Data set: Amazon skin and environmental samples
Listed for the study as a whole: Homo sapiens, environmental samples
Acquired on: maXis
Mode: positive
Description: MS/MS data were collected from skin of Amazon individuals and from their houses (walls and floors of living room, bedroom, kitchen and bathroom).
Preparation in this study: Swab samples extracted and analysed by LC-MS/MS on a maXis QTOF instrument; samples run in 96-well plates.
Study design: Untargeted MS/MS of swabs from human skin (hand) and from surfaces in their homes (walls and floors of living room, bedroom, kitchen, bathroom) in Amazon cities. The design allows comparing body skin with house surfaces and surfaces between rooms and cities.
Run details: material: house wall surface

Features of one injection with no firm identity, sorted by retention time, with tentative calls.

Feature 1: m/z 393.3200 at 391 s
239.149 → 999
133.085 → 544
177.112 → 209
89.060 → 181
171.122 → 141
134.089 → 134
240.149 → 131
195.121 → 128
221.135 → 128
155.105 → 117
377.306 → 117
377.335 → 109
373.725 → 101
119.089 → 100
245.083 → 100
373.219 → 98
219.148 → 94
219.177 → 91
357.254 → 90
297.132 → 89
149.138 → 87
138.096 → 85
Composition C21H45O6+; not identified further. This scan alone may not settle the call.

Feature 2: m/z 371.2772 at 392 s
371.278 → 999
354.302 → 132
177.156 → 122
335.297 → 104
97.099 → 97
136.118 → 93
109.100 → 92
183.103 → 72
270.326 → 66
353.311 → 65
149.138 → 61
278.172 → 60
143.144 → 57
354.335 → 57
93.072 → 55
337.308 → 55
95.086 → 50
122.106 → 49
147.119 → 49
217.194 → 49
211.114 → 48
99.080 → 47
Best ion formula, uncertain: C19H40NaO5+. This ion alone may not settle the call.

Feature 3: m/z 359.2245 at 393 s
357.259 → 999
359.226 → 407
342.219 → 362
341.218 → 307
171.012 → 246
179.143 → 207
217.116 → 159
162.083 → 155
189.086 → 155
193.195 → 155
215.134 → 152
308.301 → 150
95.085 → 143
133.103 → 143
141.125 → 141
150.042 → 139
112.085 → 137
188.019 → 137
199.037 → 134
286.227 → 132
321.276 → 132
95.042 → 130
Best ion formula, uncertain: C22H31O4+. This scan alone may not settle the call. Much of the strong signal is not assigned to this ion.

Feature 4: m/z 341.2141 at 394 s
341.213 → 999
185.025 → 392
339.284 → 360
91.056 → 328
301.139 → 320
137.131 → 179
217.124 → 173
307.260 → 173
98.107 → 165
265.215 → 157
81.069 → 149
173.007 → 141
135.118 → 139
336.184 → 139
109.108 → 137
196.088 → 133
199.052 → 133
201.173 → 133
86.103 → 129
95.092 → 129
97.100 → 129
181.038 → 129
Best ion formula, uncertain: C22H29O3+. This ion alone may not settle the call. Much of the strong signal is not assigned to this ion.

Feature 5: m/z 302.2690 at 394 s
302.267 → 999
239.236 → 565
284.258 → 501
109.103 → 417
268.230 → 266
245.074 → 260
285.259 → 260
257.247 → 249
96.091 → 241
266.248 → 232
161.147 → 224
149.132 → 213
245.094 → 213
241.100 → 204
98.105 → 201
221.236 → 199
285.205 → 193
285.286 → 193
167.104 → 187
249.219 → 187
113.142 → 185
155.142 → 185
Best ion formula, uncertain: C17H36NO3+.

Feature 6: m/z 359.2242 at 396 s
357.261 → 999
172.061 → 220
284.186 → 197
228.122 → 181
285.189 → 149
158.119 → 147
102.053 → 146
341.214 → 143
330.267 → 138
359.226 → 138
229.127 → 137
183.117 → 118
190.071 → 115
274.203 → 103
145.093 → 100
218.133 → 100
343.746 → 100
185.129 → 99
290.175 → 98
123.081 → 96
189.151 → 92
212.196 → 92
Best ion formula, uncertain: C22H31O4+. This scan alone may not settle the call. Much of the strong signal is not assigned to this ion.

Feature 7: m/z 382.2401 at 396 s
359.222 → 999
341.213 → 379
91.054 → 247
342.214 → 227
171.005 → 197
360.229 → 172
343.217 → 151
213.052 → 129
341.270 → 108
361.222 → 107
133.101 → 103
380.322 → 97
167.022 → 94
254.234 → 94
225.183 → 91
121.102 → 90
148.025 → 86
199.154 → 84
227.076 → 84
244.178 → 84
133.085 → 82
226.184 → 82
Low-mass fragments fit 133.101 C10H13+, 121.102 C9H13+, 91.054 C7H7+. Possible markers: 91.054 (benzyl or tropylium). No formula scored well. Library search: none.

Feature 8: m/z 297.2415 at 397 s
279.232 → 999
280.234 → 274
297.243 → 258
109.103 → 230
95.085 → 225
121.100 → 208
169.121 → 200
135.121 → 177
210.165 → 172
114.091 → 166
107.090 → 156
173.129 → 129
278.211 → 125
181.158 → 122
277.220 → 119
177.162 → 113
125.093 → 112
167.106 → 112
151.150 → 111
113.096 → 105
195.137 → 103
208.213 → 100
Best ion formula, uncertain: C18H33O3+.

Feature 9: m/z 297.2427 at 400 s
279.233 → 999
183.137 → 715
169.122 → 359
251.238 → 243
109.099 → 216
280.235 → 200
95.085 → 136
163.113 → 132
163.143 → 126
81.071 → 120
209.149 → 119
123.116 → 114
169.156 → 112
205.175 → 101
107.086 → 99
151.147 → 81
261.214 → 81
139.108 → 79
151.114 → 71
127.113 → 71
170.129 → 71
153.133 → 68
Composition C18H33O3+; not identified further. This scan alone may not settle the call. (p = 0.97).
Assigned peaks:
- 279.233: C18H31O2+ (H2O lost)
- 251.238: C17H31O+ (CH2O2 lost)
- 169.122: C10H17O2+ (C8H16O lost)
- 123.116: C9H15+ (C9H18O3 lost)
- 107.086: C8H11+ (C10H22O3 lost)
- 95.085: C7H11+

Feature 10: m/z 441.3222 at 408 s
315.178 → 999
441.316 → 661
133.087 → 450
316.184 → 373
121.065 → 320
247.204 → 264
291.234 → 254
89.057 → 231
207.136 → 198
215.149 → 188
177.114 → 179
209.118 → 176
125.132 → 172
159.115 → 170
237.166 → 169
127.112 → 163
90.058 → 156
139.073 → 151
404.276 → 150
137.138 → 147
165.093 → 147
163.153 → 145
Low-mass fragments fit 133.087 C6H13O3+, 127.112 C8H15O+, 125.132 C9H17+, 121.065 C8H9O+. Possible markers: 133.087 (polyethylene glycol unit). No formula scored well. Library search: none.

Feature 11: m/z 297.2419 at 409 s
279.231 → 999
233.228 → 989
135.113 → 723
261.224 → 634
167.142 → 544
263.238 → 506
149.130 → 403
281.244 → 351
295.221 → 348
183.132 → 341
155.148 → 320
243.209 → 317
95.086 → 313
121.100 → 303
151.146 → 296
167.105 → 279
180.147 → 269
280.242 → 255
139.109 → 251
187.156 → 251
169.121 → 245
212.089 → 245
Composition C18H33O3+; not identified further. Much of the strong signal is not assigned to this ion.

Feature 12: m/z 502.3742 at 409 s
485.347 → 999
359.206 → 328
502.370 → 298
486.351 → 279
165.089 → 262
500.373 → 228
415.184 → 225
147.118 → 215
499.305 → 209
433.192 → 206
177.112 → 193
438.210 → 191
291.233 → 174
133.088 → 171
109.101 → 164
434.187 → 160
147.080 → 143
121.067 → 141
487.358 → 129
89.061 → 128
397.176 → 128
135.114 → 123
Best ion formula, uncertain: C27H52NO7+. This scan alone may not settle the call.

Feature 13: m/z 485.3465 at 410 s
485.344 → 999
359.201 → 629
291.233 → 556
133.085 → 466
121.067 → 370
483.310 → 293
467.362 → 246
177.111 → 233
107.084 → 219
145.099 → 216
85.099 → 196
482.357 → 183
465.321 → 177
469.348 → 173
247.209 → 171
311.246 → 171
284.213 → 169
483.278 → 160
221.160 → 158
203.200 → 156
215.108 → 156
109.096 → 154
Best ion formula, uncertain: C27H49O7+. Much of the strong signal is not assigned to this ion.

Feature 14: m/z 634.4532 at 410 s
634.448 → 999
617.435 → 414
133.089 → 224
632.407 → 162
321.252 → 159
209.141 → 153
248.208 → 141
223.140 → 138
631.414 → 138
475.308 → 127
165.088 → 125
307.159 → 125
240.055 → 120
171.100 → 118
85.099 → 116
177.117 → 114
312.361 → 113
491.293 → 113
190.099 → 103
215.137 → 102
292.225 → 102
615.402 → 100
No formula scored well. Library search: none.

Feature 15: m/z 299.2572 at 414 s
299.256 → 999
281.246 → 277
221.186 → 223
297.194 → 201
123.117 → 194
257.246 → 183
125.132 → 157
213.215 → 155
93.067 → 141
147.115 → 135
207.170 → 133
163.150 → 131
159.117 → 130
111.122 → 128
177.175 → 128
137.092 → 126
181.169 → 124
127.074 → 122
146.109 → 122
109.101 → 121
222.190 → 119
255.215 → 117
Composition C18H35O3+; not identified further. This scan alone may not settle the call.

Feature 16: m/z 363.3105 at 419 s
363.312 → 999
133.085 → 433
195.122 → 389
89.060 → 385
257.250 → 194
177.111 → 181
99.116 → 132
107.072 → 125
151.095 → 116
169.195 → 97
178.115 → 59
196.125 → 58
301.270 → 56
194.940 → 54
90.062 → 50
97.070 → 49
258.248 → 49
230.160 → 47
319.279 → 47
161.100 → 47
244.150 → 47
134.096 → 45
Composition C20H43O5+; not identified further. This scan alone may not settle the call.

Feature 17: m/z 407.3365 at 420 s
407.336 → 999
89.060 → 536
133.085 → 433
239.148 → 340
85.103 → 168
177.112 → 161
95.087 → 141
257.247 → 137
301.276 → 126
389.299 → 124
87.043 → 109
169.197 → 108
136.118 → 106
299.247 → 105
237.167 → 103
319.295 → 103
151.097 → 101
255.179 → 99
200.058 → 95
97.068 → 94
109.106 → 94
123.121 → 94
[M+H]+ of C22H46O6; a weak lead is Laureth-5, CCCCCCCCCCCCOCCOCCOCCOCCOCCO or something close to it.

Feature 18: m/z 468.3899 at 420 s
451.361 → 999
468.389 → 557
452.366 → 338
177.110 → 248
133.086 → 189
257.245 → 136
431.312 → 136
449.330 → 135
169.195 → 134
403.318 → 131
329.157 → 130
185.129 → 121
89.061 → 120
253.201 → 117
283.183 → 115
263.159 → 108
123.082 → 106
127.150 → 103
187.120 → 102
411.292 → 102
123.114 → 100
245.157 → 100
Composition C24H54NO7+; not identified further. This scan alone may not settle the call.

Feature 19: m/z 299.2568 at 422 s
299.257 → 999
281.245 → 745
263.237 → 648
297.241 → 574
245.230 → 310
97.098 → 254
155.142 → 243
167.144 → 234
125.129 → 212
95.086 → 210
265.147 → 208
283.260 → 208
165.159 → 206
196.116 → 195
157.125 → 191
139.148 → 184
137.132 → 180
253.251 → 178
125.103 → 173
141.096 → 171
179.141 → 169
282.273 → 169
Best ion formula, uncertain: C18H35O3+.

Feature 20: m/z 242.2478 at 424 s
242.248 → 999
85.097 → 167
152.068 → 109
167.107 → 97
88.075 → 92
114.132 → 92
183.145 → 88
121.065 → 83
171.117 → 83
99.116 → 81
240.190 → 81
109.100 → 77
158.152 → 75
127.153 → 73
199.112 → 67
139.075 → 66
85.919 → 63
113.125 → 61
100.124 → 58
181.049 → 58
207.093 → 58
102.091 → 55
Best ion formula, uncertain: C15H32NO+. This scan alone may not settle the call.

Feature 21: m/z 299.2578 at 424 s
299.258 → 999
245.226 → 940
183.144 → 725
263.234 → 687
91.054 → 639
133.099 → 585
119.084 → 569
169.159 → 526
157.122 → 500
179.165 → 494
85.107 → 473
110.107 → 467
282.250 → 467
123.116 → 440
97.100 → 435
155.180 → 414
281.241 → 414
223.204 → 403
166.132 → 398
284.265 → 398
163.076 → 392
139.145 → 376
Best ion formula, uncertain: C18H35O3+. Much of the strong signal is not assigned to this ion.

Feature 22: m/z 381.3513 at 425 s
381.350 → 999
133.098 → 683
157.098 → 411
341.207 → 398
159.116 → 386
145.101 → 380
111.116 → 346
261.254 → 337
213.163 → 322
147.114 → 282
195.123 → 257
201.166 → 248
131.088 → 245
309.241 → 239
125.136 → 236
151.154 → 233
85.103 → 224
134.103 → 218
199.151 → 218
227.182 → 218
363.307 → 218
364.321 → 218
Best ion formula, uncertain: C28H45+. This scan alone may not settle the call. Much of the strong signal is not assigned to this ion.
